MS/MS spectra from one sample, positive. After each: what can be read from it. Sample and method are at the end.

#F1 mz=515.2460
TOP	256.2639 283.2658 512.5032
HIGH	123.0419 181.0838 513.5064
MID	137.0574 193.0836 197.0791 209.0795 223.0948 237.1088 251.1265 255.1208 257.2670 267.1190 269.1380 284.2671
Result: Ion formula probably C21H35N6O9+. This spectrum alone may not be enough to confirm it. Confidence 0.75. Elutes at 550 s.

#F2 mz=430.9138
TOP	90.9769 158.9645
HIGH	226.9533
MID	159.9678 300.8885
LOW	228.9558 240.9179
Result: Reads as inorganic or metal-containing ion. Confidence 0.80. Elutes at 14 s.

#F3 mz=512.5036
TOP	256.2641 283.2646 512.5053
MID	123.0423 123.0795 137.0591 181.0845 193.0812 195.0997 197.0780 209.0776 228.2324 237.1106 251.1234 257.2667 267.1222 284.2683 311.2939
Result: Ion formula probably C32H66NO3+. Confidence 0.65. Elutes at 546 s.
Annotated peaks: 512.5053 = C32H66NO3+ (precursor); 311.2939 = C20H39O2+; 283.2646 = C18H35O2+; 256.2641 = C16H34NO+; 228.2324 = C14H30NO+

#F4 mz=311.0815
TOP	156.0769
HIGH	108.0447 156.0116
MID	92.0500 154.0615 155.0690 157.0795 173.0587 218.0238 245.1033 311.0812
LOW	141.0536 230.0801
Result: Likely Sulfadimethoxine, COc1cc(NS(=O)(=O)c2ccc(N)cc2)nc(OC)n1 (C12H14N4O4S, [M+H]+). Likely class: Benzene and substituted derivatives. Confidence 0.79. Elutes at 241 s.
Annotated peaks: 311.0812 = C12H15N4O4S+ (precursor); 245.1033 = C12H13N4O2+ (H2O2S lost); 218.0238 = C6H8N3O4S+ (piece *S(=O)(=O)Nc1cc(OC)nc(OC)n1); 156.0769 = C6H10N3O2+ (piece *Nc1cc(OC)nc(OC)n1); 156.0116 = C6H6NO2S+ (piece *S(=O)(=O)c1ccc(N)cc1); 154.0615 = C6H8N3O2+ (piece *Nc1cc(OC)nc(OC)n1); 141.0536 = C7H9O3+; 108.0447 = C6H6NO+; 92.0500 = C6H6N+ (piece *c1ccc(N)cc1)
Structure candidates for C12H14N4O4S [M+H]+, most likely first: Sulfadimethoxine, COc1cc(NS(=O)(=O)c2ccc(N)cc2)nc(OC)n1, p=79%; sulphamoprine, COc1cc(OC)nc(NS(=O)(=O)c2ccc(N)cc2)n1, p=9%; Sulfadoxine, COc1ncnc(NS(=O)(=O)c2ccc(N)cc2)c1OC, p=5%; other, p=7%

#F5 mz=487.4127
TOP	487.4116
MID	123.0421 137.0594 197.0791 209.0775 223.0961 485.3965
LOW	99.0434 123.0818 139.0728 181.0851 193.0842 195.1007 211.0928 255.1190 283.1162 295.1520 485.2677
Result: Unassigned. Elutes at 561 s.

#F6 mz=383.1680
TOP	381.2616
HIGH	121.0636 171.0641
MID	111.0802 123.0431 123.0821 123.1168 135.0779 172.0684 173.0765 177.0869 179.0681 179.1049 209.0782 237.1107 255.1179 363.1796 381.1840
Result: No annotation. Elutes at 356 s.

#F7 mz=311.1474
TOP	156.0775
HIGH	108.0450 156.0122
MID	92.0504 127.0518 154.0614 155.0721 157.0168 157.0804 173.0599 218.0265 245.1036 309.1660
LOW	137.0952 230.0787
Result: Ion formula probably C14H24NaO6+. This spectrum alone may not be enough to confirm it. Confidence 0.54. Elutes at 240 s.
Annotated peaks: 245.1036 = C11H17O6+ (C3H7Na lost); 173.0599 = C11H9O2+

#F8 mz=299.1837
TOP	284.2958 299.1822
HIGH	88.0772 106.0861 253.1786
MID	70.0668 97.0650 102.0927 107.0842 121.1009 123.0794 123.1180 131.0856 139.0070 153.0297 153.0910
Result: Neutral losses: CH2O2 to 253.1786. Low-mass fragments fit 123.1180 C9H15+, 106.0861 C4H12NO2+, 102.0927 C5H12NO+, 88.0772 C4H10NO+, 70.0668 C4H8N+. Commonly read as 70.0668 (proline immonium), though other structures fit. Elutes at 356 s.

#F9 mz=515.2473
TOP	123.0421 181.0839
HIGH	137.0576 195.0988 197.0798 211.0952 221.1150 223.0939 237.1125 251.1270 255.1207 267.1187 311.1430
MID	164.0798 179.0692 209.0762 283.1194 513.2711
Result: Ion formula probably C21H35N6O9+. This spectrum alone may not be enough to confirm it. Confidence 0.53. Elutes at 604 s.

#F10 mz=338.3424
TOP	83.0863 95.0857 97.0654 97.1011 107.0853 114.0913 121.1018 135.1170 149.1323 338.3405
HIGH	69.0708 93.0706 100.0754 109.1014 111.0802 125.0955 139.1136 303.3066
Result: Likely formula C22H43NO ([M+H]+, ion C22H44NO+). Confidence 0.96. Elutes at 552 s.
Annotated peaks: 338.3405 = C22H44NO+ (precursor); 303.3066 = C22H39+ (H2O + NH3 lost); 149.1323 = C11H17+; 135.1170 = C10H15+; 125.0955 = C8H13O+; 121.1018 = C9H13+; 114.0913 = C6H12NO+; 111.0802 = C7H11O+; 109.1014 = C8H13+; 107.0853 = C8H11+; 100.0754 = C5H10NO+; 97.1011 = C7H13+; 97.0654 = C6H9O+; 95.0857 = C7H11+; 93.0706 = C7H9+; 83.0863 = C6H11+; 69.0708 = C5H9+

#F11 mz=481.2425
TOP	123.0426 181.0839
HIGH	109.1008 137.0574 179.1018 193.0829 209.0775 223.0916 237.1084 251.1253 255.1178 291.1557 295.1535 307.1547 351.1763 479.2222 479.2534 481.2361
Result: No confident match or formula. Elutes at 538 s.

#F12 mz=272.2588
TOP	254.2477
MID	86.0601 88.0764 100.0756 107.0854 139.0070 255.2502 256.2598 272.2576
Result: Likely formula C16H33NO2 ([M+H]+, ion C16H34NO2+). Confidence 0.78. Elutes at 326 s.
Annotated peaks: 272.2576 = C16H34NO2+ (precursor); 254.2477 = C16H32NO+ (H2O lost); 107.0854 = C8H11+; 100.0756 = C5H10NO+; 88.0764 = C4H10NO+; 86.0601 = C4H8NO+
Structure candidates for C16H33NO2 [M+H]+, most likely first: CCCCCCCCCCCCN1CCOC(O)C1 (in silico), p=11%; other, p=89%

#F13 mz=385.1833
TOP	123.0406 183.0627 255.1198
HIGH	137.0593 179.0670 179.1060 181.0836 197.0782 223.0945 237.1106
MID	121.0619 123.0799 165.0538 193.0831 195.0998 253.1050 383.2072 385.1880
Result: Formula candidates: C17H30NaO8+ 0.12. Elutes at 598 s.

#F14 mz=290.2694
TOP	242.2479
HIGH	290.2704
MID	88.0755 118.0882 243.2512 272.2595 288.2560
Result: Likely formula C16H35NO3 ([M+H]+, ion C16H36NO3+). Confidence 0.81. Elutes at 323 s.
Annotated peaks: 290.2704 = C16H36NO3+ (precursor); 272.2595 = C16H34NO2+ (H2O lost); 242.2479 = C15H32NO+ (CH4O2 lost); 88.0755 = C4H10NO+
Structure candidates for C16H35NO3 [M+H]+, most likely first: N,N-bis(2-hydroxyethyl)dodecan-1-amine oxide, CCCCCCCCCCCC[N+]([O-])(CCO)CCO, p=46%; other, p=54%

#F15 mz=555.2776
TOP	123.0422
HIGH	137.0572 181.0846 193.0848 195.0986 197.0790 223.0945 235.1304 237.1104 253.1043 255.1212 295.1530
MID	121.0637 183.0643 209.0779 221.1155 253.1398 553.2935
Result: Formula candidates: C26H44NaO11+ 0.11. Elutes at 607 s.

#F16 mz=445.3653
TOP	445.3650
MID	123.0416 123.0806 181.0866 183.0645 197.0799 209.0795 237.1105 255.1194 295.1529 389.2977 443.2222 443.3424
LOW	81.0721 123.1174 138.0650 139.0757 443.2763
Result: Low-mass fragments fit 123.1174 C9H15+. Elutes at 527 s.

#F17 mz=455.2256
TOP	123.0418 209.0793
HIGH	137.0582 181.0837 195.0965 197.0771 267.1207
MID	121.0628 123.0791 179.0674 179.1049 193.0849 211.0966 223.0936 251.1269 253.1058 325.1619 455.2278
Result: Likely formula C21H36O9 ([M+Na]+, ion C21H36NaO9+). A better scan would help confirm this. Confidence 0.75. Elutes at 611 s.
Annotated peaks: 455.2278 = C21H36NaO9+ (precursor); 223.0936 = C10H16NaO4+; 211.0966 = C11H15O4+

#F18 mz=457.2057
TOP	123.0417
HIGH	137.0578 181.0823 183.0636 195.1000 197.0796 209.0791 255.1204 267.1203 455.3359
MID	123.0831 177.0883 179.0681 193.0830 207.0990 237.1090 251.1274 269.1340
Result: Likely formula C20H34O10 ([M+Na]+, ion C20H34NaO10+). A better scan would help confirm this. Confidence 0.80. Elutes at 587 s.
Annotated peaks: 269.1340 = C12H22NaO5+; 207.0990 = C10H16NaO3+

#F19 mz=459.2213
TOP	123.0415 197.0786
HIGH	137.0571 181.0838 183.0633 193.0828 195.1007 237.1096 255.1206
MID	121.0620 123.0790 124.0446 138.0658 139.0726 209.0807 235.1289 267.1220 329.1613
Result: Ion formula probably C20H36NaO10+. Another ion of the same compound would help confirm this. Confidence 0.61. Elutes at 595 s.
Annotated peaks: 329.1613 = C16H25O7+; 139.0726 = C6H12NaO2+

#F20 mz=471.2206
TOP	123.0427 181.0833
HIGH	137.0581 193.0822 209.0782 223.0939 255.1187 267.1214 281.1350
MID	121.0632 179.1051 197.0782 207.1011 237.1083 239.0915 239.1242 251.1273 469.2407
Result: Formula candidates: C21H36NaO10+ 0.13. Elutes at 606 s.

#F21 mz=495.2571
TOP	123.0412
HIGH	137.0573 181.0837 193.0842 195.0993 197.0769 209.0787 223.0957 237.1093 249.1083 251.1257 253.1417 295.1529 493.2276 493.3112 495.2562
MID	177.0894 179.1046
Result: Formula candidates: C24H40NaO9+ 0.08. Elutes at 622 s.

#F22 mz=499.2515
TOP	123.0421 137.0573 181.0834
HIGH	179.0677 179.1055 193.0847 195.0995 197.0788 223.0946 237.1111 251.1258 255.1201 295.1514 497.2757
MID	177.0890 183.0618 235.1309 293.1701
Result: Ion formula probably C23H40NaO10+. A better scan would help confirm this. Confidence 0.72. Elutes at 610 s.
Annotated peaks: 293.1701 = C15H26NaO4+

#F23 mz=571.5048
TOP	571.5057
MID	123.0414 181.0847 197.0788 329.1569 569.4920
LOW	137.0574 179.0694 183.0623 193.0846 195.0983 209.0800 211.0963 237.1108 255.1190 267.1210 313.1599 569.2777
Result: Formula candidates: C33H67N2O5+ 0.35. Elutes at 623 s.

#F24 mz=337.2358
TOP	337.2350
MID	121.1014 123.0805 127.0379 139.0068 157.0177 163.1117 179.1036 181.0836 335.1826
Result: Ion formula probably C20H33O4+. Elutes at 351 s.

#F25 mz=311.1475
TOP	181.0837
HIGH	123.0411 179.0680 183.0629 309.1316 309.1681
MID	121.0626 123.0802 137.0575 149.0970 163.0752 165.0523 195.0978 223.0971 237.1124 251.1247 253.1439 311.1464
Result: Ion formula probably C14H24NaO6+. This spectrum alone may not be enough to confirm it. Confidence 0.51. Elutes at 620 s.
Annotated peaks: 311.1464 = C14H24NaO6+ (precursor); 251.1247 = C12H20NaO4+ (C2H4O2 lost); 223.0971 = C12H15O4+ (C2H9NaO2 lost); 149.0970 = C10H13O+

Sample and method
Mass spectrometer: maXis
Preparation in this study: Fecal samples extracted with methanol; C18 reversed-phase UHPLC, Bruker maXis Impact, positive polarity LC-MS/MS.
Sample metadata: run type: standard; material: standard mix; method: C18 RP-UHPLC, positive mode, maXis Impact
Data set: SEED Mouse Fecal
Tags: mouse, fecal, SEED
